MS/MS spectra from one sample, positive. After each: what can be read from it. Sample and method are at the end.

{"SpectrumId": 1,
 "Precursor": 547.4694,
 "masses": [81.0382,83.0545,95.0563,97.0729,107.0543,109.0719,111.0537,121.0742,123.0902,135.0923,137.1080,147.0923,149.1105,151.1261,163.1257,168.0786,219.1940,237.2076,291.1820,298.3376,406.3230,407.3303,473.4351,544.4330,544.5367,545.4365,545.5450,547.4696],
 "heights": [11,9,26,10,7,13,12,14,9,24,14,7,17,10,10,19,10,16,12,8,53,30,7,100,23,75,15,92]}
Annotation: By mass alone: 147.0923 C9H11N2+, 135.0923 C8H11N2+. Eluted at 7.0 min.

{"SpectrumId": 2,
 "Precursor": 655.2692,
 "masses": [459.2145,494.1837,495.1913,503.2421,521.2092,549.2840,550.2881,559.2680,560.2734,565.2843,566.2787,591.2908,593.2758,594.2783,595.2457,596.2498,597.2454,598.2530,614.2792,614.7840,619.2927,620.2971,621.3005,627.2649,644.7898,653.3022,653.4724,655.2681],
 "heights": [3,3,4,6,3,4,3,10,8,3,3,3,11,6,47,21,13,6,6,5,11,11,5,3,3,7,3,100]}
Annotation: Neutral losses: HCl to 619.2927, C2H4O2 to 595.2457. Eluted at 6.7 min.

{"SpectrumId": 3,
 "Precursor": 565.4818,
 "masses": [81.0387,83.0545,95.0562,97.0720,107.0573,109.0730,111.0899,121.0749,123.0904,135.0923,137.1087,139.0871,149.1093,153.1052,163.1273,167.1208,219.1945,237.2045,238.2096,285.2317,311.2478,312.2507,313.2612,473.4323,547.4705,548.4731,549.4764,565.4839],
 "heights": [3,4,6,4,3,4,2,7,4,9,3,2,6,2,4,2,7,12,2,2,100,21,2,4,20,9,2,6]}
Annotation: Neutral losses: H2O to 547.4705. By mass alone: 135.0923 C8H11N2+. Eluted at 6.9 min.

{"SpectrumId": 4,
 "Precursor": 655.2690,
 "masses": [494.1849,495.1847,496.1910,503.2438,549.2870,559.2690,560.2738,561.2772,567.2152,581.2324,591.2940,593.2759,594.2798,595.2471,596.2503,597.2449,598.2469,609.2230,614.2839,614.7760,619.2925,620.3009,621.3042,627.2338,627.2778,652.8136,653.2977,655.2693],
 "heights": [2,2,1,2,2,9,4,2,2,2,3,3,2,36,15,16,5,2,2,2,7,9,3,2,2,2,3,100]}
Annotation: Neutral losses: HCl to 619.2925, C2H4O2 to 595.2471. Eluted at 6.6 min.

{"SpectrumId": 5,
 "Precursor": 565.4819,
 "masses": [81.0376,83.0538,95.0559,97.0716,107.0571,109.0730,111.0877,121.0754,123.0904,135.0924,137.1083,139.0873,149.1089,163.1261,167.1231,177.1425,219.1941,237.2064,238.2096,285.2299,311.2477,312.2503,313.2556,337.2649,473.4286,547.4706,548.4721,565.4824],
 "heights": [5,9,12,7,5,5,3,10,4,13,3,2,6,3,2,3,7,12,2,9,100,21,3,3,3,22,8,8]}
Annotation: Neutral losses: H2O to 547.4706. By mass alone: 121.0754 C7H9N2+. Eluted at 7.0 min.

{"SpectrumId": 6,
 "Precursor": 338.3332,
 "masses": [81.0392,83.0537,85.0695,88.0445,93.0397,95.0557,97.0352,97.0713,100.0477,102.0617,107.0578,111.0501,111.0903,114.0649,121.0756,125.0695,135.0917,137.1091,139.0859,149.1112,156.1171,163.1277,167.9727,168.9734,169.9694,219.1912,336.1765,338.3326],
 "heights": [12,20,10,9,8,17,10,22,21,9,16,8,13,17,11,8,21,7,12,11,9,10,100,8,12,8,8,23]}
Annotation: By mass alone: 135.0917 C8H11N2+, 121.0756 C7H9N2+. Eluted at 6.6 min.

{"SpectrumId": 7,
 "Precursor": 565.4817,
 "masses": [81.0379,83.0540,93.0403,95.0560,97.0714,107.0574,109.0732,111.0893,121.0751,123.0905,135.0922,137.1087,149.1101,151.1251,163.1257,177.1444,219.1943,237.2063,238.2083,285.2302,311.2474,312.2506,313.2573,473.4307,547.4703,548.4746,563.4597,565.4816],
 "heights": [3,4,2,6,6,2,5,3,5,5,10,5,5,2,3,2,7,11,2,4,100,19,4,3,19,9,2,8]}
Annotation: Neutral losses: H2O to 547.4703. By mass alone: 135.0922 C8H11N2+. Eluted at 6.9 min.

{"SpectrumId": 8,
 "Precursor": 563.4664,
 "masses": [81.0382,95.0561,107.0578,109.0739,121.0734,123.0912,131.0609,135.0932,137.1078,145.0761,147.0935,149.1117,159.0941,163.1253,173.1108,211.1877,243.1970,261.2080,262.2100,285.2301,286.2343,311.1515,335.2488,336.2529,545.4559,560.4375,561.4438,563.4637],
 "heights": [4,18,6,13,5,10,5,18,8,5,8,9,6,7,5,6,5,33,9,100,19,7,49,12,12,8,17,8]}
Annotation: Neutral losses: H2O to 545.4559. By mass alone: 145.0761 C9H9N2+, 137.1078 C8H13N2+, 131.0609 C8H7N2+, 123.0912 C7H11N2+. Eluted at 6.6 min.

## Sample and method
Species: Lyngbya sp.
Instrument: impact HD
Shrimp association: shrimp
Extract: dichloromethane-methanol (2:1)
Material: cyanobacterial biomass
Latitude and longitude as deposited: 4.27 S, 152.34 E
Setting: Papua New Guinea
Data set: Moorena bouillonii extracts
MassIVE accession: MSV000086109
